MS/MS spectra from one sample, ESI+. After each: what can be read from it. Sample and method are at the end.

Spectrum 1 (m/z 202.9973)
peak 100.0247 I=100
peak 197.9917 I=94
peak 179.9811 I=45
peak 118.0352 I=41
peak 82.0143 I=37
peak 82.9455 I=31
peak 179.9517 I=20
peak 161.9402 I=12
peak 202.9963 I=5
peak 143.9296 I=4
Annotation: Likely magnesium adduct ion: MgC4H7N2O4S+. Confidence 0.50. RT 0.7 min.

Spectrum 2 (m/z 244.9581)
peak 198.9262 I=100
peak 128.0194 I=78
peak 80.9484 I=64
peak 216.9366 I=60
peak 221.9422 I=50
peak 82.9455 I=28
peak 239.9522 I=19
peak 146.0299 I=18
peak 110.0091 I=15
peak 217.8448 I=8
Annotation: Reads as inorganic or metal-containing ion. Confidence 0.80. RT 0.7 min.

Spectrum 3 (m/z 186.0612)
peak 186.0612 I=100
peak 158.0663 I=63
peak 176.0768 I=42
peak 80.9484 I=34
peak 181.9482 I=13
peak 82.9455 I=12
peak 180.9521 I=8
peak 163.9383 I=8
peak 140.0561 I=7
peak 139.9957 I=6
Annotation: Mass differences fit CO to 158.0663, CH2O2 to 140.0561. No formula scored well. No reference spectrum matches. RT 0.6 min.

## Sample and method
Source given for the study: environmental samples
MS platform: Q Exactive HF
Preparation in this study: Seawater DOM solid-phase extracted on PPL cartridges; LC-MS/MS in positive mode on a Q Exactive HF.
Material: seawater dissolved organic matter
Setting: incubation experiment E1
Extract: PPL solid-phase extraction
Method: LC-MS/MS positive mode, Q Exactive HF
Study: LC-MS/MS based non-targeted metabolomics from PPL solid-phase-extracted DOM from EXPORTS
Tags: DOM, LC-MS/MS
